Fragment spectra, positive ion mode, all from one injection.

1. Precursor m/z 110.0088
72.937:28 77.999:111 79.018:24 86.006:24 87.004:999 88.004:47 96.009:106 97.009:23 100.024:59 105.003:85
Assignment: Reads as magnesium adduct ion (MgC3H4NO2+). Estimated probability 0.94. Retention 124 s.

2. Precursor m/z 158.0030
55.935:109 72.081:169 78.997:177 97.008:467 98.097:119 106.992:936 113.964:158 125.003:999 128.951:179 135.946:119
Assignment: No formula scored well. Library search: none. Retention 220 s.

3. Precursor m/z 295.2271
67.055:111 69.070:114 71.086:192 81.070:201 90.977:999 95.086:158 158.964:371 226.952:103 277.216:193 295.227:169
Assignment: Ion C18H31O3+, likely [M+H]+ of C18H30O3; structure open. Some main peaks are unassigned, so the spectrum may be mixed. Retention 310 s.

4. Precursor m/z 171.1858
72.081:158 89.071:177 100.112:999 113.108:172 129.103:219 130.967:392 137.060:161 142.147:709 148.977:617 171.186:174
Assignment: Ion C10H23N2+, likely [M+H]+ of C10H22N2; structure open. Retention 42 s.

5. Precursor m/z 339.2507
60.045:116 71.086:64[C5H11+] 81.070:89[C6H9+] 89.060:137 90.977:251 95.086:93[C7H11+] 107.086:71[C8H11+] 121.101:86[C9H13+] 321.265:71 339.251:999[C18H36NaO4+ precursor]
Assignment: Ion formula probably C18H36NaO4+. A better scan would help confirm this. Estimated probability 0.90. Retention 307 s.

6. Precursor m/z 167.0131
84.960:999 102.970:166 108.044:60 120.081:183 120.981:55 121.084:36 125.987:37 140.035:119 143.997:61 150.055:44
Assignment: Reads as calcium adduct ion (CaC5H7N2O2+). Estimated probability 0.86. Retention 41 s.

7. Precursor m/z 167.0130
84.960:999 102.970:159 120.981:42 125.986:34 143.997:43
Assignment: Reads as inorganic or metal-containing ion. Estimated probability 0.80. Retention 267 s.

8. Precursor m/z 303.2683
69.070:160[C5H9+] 81.034:266[C5H5O+] 81.070:297[C6H9+] 90.977:999 91.054:211[C7H7+] 93.070:152[C7H9+] 109.101:154[C8H13+] 121.101:199[C9H13+] 135.117:179[C10H15+] 303.269:333[C21H35O+ precursor]
Assignment: Ion formula C21H35O+; adduct and structure open. Estimated probability 0.99. Retention 314 s.

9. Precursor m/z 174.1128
69.070:78[C5H9+] 97.065:96[C6H9O+] 106.992:163 125.003:288 138.092:72[C8H12NO+] 139.075:68[C8H11O2+] 156.102:999[C8H14NO2+] 157.106:86 158.003:97 174.113:82[C8H16NO3+ precursor]
Assignment: Ion C8H16NO3+, likely [M+H]+ of C8H15NO3; structure open. Estimated probability 0.79. Retention 113 s.
Ranked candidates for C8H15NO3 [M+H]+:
- 8-amino-3-oxooctanoic acid, NCCCCCC(=O)CC(=O)O, p=10%
- something else, p=90%

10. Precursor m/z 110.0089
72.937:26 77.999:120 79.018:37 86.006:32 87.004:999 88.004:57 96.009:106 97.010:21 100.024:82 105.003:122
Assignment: Reads as magnesium adduct ion (MgC3H4NO2+). Estimated probability 0.94. Retention 71 s.

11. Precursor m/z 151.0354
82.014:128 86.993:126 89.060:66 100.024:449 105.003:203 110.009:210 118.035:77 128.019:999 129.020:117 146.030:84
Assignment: Reads as magnesium adduct ion (MgC5H7N2O2+). Estimated probability 0.79. Retention 125 s.

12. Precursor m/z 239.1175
89.060:131 118.065:96[C8H8N+] 123.081:122[C8H11O+] 146.060:467[C9H8NO+] 147.068:430[C9H9NO+•] 198.092:118[C13H12NO+] 200.094:95 211.123:117[C14H15N2+] 225.102:84[C14H13N2O+] 239.118:999[C15H15N2O+ precursor]
Assignment: Ion C15H15N2O+, likely [M+H]+ of C15H14N2O; structure open. A better scan would help confirm this. Estimated probability 0.71. Retention 449 s.

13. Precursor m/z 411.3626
81.034:97[C5H5O+] 81.070:138[C6H9+] 83.086:61[C6H11+] 95.086:108[C7H11+] 123.117:57[C9H15+] 149.096:999[C10H13O+] 150.099:91 151.075:64 317.248:149 343.222:99
Assignment: Ion C29H47O+, likely [M+H]+ of C29H46O; structure open. Estimated probability 0.78. Retention 344 s.
Ranked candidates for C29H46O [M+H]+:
- CC(C)=CCCC(C)CCCC(C)=CCCC1(C)CCc2cc(C)c(C)c(C)c2O1, p=13%
- CC(C)=CCCC(C)=CCCC(C)CCCC1(C)CCc2c(C)cc(C)c(C)c2O1 (in silico), p=7%
- something else, p=80%

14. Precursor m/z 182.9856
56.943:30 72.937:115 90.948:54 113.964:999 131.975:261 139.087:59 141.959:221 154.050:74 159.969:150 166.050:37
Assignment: Reads as inorganic or metal-containing ion. Estimated probability 0.80. Retention 35 s.

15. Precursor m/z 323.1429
57.070:34 177.048:999[C9H9N2S+] 178.032:45[C9H8NOS+] 178.052:101 203.064:116[C11H11N2S+] 249.069:243[C12H13N2O2S+] 250.073:36 267.080:339[C12H15N2O3S+] 268.083:53 323.142:189[C16H23N2O3S+ precursor]
Assignment: Ion C16H23N2O3S+, likely [M+H]+ of C16H22N2O3S; structure open. Estimated probability 0.76. Retention 169 s.

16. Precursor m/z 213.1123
73.065:923[C4H9O+] 81.070:184[C6H9+] 88.076:264 95.086:270[C7H11+] 97.065:268[C6H9O+] 109.029:242[C6H5O2+] 139.039:567[C7H7O3+] 141.055:999[C7H9O3+] 142.058:129 213.113:805[C11H17O4+ precursor]
Assignment: Ion C11H17O4+, likely [M+H]+ of C11H16O4; structure open. Estimated probability 0.71. Retention 299 s.

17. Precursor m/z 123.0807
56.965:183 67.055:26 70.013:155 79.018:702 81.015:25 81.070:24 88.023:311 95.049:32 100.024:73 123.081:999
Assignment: Ion C8H11O+, likely [M+H]+ of C8H10O; structure open. Retention 213 s.

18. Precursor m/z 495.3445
55.037:31 55.038:38 81.070:20[C6H9+] 105.070:24[C8H9+] 109.101:30[C8H13+] 165.091:132[C10H13O2+] 166.094:30 179.071:28[C10H11O3+] 205.123:25[C13H17O2+] 495.344:999[C30H48NaO4+ precursor]
Assignment: Ion formula probably C30H48NaO4+. This ion alone may not settle the call. Estimated probability 0.83. Retention 345 s.

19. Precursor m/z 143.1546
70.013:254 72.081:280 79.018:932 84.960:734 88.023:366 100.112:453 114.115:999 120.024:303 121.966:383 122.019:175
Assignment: Ion C8H19N2+, likely [M+H]+ of C8H18N2; structure open. Some main peaks are unassigned, so the spectrum may be mixed. Retention 220 s.

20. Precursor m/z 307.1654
55.055:70[C4H7+] 70.065:63[C4H8N+] 83.049:42[C5H7O+] 91.889:68 101.060:88[C5H9O2+] 109.065:43[C7H9O+] 151.075:50[C9H11O2+] 207.113:121[C11H15N2O2+] 209.129:77[C11H17N2O2+] 307.165:999[C16H23N2O4+ precursor]
Assignment: Ion C16H23N2O4+, likely [M+H]+ of C16H22N2O4; structure open. Estimated probability 0.73. Retention 83 s.

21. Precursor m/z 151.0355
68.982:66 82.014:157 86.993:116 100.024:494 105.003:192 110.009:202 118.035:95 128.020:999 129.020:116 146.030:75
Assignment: Reads as magnesium adduct ion (MgC5H7N2O2+). Estimated probability 0.79. Retention 178 s.

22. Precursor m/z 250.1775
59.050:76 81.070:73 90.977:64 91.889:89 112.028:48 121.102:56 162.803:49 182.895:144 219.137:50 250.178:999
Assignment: Ion formula C13H25NNaO2+; adduct and structure open. This ion alone may not settle the call. Retention 393 s.

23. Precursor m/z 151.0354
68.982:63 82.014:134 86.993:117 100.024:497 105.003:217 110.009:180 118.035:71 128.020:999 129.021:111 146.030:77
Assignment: Reads as magnesium adduct ion (MgC5H7N2O2+). Estimated probability 0.79. Retention 268 s.

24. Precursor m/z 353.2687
67.055:120[C5H7+] 74.060:999 81.070:185[C6H9+] 93.070:148[C7H9+] 95.086:191[C7H11+] 107.086:97[C8H11+] 109.101:92[C8H13+] 121.101:124[C9H13+] 135.117:108[C10H15+] 261.221:160[C18H29O+]
Assignment: Ion C21H37O4+, likely [M+H]+ of C21H36O4; structure open. A better scan would help confirm this. Estimated probability 0.92. Retention 304 s.

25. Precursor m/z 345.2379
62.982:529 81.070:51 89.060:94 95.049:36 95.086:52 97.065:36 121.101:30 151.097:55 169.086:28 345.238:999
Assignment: Fragments with one fitting formula: 151.097 C6H15O4+, 121.101 C9H13+, 97.065 C6H9O+, 95.086 C7H11+, 95.049 C6H7O+, 89.060 C4H9O2+, 81.070 C6H9+. No formula scored well. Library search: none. Retention 400 s.

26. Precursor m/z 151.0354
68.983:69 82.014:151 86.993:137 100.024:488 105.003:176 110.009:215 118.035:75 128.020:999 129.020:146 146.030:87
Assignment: Reads as magnesium adduct ion (MgC5H7N2O2+). Estimated probability 0.79. Retention 42 s.

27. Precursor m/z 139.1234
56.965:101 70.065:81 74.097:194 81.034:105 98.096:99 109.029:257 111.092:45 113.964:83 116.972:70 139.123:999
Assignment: Ion formula probably C8H15N2+. The call may need more than this one scan. Retention 270 s.

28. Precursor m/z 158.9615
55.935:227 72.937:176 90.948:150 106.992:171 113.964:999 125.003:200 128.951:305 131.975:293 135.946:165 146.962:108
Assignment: Reads as inorganic or metal-containing ion. Estimated probability 0.80. Retention 41 s.

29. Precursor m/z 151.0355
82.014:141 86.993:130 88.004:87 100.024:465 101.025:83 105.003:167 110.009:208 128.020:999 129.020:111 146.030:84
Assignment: Reads as magnesium adduct ion (MgC5H7N2O2+). Estimated probability 0.79. Retention 313 s.

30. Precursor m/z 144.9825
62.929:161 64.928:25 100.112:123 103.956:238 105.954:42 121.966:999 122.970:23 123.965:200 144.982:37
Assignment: Reads as inorganic or metal-containing ion. Estimated probability 0.80. Retention 394 s.

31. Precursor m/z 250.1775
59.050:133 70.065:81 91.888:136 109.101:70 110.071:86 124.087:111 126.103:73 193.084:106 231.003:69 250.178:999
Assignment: Ion formula C13H25NNaO2+; adduct and structure open. This ion alone may not settle the call. Retention 448 s.

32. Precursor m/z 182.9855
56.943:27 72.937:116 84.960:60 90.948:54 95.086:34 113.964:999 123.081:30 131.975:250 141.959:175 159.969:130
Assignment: Reads as inorganic or metal-containing ion. Estimated probability 0.80. Retention 268 s.

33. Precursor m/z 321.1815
55.055:69[C4H7+] 83.086:112[C6H11+] 108.081:130[C7H10N+] 126.092:224[C7H12NO+] 177.048:100 178.087:115[C10H12NO2+] 196.097:999[C10H14NO3+] 197.101:103 303.170:76[C17H23N2O3+] 321.181:408[C17H25N2O4+ precursor]
Assignment: Ion formula probably C17H25N2O4+. Estimated probability 0.81. Retention 175 s.

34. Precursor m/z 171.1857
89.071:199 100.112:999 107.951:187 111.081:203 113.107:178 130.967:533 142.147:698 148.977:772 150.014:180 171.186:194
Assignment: Ion formula C10H23N2+; adduct and structure open. A better scan would help confirm this. Some main peaks are unassigned, so the spectrum may be mixed. Retention 90 s.
